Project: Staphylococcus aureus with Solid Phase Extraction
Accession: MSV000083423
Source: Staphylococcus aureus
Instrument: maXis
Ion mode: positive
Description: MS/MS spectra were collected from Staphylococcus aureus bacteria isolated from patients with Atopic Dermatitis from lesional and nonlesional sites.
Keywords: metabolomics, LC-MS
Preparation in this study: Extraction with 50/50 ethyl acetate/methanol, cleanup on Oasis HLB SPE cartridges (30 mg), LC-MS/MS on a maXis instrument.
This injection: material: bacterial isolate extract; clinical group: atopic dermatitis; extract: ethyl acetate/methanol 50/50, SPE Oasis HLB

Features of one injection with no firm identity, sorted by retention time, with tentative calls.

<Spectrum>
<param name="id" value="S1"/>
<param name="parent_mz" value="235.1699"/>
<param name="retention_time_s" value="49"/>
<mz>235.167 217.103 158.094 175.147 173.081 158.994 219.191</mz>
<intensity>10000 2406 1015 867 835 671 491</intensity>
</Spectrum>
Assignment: Ion formula probably C15H23O2+. This scan alone may not settle the call.

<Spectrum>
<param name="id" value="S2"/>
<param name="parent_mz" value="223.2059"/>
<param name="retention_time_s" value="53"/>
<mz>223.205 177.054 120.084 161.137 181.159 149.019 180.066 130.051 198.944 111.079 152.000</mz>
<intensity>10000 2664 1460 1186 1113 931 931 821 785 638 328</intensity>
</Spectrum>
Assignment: Ion formula probably C15H27O+. This scan alone may not settle the call.

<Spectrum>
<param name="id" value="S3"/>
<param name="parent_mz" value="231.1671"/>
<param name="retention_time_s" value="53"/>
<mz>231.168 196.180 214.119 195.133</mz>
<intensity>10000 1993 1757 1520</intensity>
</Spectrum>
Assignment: Ion formula probably C11H23N2O3+. This scan alone may not settle the call.

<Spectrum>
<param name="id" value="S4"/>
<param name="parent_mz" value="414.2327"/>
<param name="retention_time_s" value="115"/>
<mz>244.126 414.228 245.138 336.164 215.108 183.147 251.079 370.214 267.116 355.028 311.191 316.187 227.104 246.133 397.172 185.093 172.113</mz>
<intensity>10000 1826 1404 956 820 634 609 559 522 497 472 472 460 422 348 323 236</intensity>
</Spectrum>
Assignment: Ion C18H32N5O6+, likely [M+H]+ of C18H31N5O6; structure open. Likely class: Polypeptides. This scan alone may not settle the call.
Possible structures for C18H31N5O6 [M+H]+ (probability): CCC(C)C(NC(=O)CN)C(=O)N1CCCC1C(=O)NC(CCC(N)=O)C(=O)O (in silico): 0.12; CC(C)CC(NC(=O)CN)C(=O)N1CCCC1C(=O)NC(CCC(N)=O)C(=O)O (in silico): 0.05; none of these: 0.83
Peaks: 215.108 C14H15O2+; 245.138 C12H21O5+; 311.191 C11H27N4O6+; 316.187 C14H26N3O5+ (C4H6N2O lost); 336.164 C15H22N5O4+ (C3H10O2 lost)

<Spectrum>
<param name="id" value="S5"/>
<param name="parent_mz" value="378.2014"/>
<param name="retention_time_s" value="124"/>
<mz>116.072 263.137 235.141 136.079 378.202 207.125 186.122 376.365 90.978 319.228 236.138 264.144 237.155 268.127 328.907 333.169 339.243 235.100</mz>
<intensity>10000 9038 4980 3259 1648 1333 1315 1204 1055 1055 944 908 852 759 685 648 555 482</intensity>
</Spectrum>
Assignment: Likely Tyr-Val-Pro, CC(C)C(NC(=O)C(N)Cc1ccc(O)cc1)C(=O)N1CCCC1C(=O)O or a close isomer (C19H27N3O5, [M+H]+). Likely class: Carboxylic acids and derivatives.
Possible structures for C19H27N3O5 [M+H]+ (probability): Tyr-Val-Pro, CC(C)C(NC(=O)C(N)Cc1ccc(O)cc1)C(=O)N1CCCC1C(=O)O: 0.74; none of these: 0.26
Peaks: 116.072 C5H10NO2+; 186.122 C8H16N3O2+; 235.141 C13H19N2O2+; 236.138 C12H18N3O2+; 263.137 C14H19N2O3+; 268.127 C12H18N3O4+; 378.202 C19H28N3O5+ precursor

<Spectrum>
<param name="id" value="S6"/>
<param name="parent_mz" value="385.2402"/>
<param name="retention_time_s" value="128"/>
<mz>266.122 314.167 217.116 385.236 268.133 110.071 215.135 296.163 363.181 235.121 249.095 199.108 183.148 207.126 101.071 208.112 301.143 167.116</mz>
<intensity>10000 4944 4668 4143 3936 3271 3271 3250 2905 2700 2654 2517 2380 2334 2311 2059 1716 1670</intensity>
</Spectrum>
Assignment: Ion formula probably C18H33N4O5+. This scan alone may not settle the call.

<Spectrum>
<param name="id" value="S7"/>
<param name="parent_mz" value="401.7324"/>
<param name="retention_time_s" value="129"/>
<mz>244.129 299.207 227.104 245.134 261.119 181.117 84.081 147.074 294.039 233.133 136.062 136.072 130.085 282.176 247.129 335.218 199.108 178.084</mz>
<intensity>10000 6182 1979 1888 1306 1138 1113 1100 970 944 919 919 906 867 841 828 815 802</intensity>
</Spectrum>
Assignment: By mass alone: 147.074 C5H11N2O3+, 84.081 C5H10N+. No confident formula. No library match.

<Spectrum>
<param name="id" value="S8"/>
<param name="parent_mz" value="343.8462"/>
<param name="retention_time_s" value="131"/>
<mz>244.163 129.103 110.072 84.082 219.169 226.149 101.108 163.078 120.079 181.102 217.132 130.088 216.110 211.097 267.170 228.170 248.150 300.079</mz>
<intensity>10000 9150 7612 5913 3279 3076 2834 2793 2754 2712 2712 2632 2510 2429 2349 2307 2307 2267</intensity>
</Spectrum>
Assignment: By mass alone: 101.108 C5H13N2+, 84.082 C5H10N+. Possible markers: 84.082 (lysine or pipecolate immonium). No confident formula. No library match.

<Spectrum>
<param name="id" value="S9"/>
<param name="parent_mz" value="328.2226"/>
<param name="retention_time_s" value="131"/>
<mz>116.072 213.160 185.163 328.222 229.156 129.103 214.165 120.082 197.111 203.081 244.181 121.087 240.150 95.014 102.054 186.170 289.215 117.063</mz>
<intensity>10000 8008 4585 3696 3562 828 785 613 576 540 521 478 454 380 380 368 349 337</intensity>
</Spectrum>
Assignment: The ion is C16H30N3O4+.
Peaks: 121.087 C5H13O3+; 129.103 C6H13N2O+; 185.163 C10H21N2O+; 213.160 C11H21N2O2+; 229.156 C11H21N2O3+ (C5H9NO lost); 240.150 C15H18N3+ (CH12O4 lost); 244.181 C15H22N3+ (CH8O4 lost); 328.222 C16H30N3O4+ precursor

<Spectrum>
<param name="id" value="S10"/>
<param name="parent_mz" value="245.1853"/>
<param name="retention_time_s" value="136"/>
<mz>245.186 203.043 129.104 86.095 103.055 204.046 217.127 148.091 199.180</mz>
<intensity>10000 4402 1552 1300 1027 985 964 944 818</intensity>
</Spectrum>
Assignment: The ion is C12H25N2O3+. This scan alone may not settle the call.

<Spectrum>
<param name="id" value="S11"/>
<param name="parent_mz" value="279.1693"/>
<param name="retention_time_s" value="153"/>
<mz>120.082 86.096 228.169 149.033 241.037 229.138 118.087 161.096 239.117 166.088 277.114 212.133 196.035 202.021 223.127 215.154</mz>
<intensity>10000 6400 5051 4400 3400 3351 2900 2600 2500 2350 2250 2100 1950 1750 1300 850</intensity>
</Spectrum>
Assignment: By mass alone: 118.087 C5H12NO2+, 86.096 C5H12N+. Possible markers: 86.096 (leucine or isoleucine immonium). No confident formula. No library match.

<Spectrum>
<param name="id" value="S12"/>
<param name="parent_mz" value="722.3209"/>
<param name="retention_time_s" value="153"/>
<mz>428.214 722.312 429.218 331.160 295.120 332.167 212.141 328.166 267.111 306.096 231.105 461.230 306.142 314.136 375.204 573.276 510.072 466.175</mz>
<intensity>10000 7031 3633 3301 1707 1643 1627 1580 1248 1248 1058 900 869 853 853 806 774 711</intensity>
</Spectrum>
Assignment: Tentative formulas, best first: C32H52NO17+ (score 0.32, explains 96%). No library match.

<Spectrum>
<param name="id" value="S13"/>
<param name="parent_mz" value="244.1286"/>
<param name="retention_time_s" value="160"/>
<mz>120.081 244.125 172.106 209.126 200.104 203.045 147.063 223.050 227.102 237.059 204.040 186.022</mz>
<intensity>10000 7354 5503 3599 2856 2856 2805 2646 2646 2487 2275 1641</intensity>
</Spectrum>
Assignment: Losses from the precursor: NH3 to 227.102. By mass alone: 120.081 C8H10N+. Possible markers: 120.081 (phenylalanine immonium). No confident formula. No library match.

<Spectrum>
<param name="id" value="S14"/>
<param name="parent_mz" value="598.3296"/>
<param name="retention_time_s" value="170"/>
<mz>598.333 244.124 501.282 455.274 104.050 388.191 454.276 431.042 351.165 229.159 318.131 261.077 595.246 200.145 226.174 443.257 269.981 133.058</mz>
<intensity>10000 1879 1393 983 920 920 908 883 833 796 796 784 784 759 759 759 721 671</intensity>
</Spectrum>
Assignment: Ion C28H45N7NaO6+, likely [M+Na]+ of C28H45N7O6; structure open. Likely class: Polypeptides. This ion alone may not settle the call.
Peaks: 104.050 C7H6N+; 200.145 C6H19N5NaO+; 226.174 C7H21N7Na+; 229.159 C16H21O+; 598.333 C28H45N7NaO6+ precursor

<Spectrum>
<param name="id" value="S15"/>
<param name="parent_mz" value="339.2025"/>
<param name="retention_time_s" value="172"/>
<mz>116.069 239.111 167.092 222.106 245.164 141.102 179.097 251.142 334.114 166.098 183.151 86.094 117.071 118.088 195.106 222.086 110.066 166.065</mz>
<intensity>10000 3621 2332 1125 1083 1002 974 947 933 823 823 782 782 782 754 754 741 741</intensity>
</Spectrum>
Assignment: By mass alone: 116.069 C5H10NO2+, 86.094 C5H12N+. Tentative formulas, best first: C16H27N4O4+ (score 0.10, explains 70%). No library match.

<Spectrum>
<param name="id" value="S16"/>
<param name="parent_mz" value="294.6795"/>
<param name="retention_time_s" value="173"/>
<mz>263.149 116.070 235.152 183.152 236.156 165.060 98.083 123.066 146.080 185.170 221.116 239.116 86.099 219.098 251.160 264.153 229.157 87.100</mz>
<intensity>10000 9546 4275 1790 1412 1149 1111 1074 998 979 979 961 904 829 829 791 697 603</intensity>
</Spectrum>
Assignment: No confident formula. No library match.

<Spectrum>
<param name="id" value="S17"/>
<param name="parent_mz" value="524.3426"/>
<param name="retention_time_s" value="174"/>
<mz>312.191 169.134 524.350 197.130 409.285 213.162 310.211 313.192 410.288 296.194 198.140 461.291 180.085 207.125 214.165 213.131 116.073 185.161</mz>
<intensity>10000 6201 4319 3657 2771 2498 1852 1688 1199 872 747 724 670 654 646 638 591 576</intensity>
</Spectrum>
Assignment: Ion C26H46N5O6+, likely [M+H]+ of C26H45N5O6; structure open.
Possible structures for C26H45N5O6 [M+H]+ (probability): CC(C)CC(NC(=O)C(N)C(C)C)C(=O)N1CCCC1C(=O)NC(C(=O)N1CCCC1C(=O)O)C(C)C: 0.18; CC(C)CC(NC(=O)C(NC(=O)C1CCCN1C(=O)C(N)C(C)C)C(C)C)C(=O)N1CCCC1C(=O)O: 0.05; CCC(C)C(N)C(=O)NC(C(=O)N1CCCC1C(=O)NC(C(=O)N1CCCC1C(=O)O)C(C)C)C(C)C (in silico): 0.05; none of these: 0.72
Peaks: 169.134 C9H17N2O+; 180.085 C6H14NO5+; 213.162 C16H21+; 312.191 C15H26N3O4+

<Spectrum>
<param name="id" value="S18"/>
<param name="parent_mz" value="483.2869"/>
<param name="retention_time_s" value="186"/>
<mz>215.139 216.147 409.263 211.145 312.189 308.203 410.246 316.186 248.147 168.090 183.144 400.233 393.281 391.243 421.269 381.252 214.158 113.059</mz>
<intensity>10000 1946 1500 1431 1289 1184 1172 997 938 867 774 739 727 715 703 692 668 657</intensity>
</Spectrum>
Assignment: Tentative formulas, best first: C25H43N2O5S+ (score 0.08, explains 92%). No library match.

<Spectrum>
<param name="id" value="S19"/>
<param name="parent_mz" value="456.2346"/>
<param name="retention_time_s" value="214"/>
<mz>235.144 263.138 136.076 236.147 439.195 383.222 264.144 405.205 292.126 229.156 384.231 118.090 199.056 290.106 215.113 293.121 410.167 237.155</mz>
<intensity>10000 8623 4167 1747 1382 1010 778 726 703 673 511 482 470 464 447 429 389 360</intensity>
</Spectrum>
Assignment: Tentative formulas, best first: C19H39NO9P+ (score 0.26, explains 94%). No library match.

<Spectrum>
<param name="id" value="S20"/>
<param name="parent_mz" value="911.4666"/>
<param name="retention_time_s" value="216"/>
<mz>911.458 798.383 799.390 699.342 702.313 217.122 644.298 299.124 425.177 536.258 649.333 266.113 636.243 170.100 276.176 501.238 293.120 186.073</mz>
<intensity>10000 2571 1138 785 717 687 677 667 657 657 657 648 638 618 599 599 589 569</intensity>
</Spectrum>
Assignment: Ion C46H64N8NaO10+, likely [M+Na]+ of C46H64N8O10; structure open. This ion alone may not settle the call.
Peaks: 217.122 C14H17O2+; 911.458 C46H64N8NaO10+ precursor

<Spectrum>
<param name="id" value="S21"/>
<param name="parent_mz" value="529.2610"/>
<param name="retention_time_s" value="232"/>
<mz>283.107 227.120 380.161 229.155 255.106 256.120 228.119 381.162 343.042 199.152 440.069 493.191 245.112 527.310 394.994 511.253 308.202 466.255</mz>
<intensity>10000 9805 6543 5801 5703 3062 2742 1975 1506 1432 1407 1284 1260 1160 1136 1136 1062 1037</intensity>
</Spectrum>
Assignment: Ion formula probably C27H37N4O7+. This ion alone may not settle the call.
Peaks: 227.120 C14H15N2O+; 228.119 C6H18N3O6+; 245.112 C10H17N2O5+; 255.106 C10H15N4O4+; 283.107 C16H15N2O3+; 511.253 C27H35N4O6+ (H2O lost)

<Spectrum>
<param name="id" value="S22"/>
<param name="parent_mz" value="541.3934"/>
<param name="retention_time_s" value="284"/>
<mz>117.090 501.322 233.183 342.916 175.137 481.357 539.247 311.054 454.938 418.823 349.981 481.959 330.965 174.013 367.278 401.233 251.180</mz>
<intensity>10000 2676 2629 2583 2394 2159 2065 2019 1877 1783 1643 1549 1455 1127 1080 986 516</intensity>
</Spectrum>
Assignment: [M+H]+ of C27H56O10, probably PPG (9), CC(O)COC(C)COC(C)COC(C)COC(C)COC(C)COC(C)COC(C)COC(C)CO. Much of the strong signal is not assigned to this ion.

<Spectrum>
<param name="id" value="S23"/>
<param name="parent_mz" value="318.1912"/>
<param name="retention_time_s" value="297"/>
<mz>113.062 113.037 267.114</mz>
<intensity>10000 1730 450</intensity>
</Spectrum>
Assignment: Ion formula probably C15H28NO6+. This ion alone may not settle the call. Much of the strong signal is not assigned to this ion.

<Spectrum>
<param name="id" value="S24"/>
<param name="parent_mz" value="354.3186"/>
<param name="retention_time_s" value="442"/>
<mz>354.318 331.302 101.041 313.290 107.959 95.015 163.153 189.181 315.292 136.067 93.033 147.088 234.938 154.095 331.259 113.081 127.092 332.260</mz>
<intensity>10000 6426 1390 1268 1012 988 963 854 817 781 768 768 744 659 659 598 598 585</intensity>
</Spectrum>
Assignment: By mass alone: 163.153 C6H19N4O+. No confident formula. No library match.

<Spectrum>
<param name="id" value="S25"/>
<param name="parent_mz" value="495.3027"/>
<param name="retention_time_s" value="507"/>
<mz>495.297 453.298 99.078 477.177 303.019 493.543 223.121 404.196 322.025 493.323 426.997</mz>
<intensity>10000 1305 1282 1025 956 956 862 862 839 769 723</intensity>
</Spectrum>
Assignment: The ion is C29H45NaO3P+. This ion alone may not settle the call.

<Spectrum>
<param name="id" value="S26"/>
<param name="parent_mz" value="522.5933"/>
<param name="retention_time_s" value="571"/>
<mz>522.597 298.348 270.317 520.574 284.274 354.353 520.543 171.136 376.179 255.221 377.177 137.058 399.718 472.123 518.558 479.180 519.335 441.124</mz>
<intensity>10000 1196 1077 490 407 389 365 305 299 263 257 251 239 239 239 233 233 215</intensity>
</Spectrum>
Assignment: Ion formula probably C36H76N+.

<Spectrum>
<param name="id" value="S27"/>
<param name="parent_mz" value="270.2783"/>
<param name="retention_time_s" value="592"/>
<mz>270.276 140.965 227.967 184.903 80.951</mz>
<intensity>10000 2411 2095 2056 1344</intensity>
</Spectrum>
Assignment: Ion formula probably C17H36NO+.
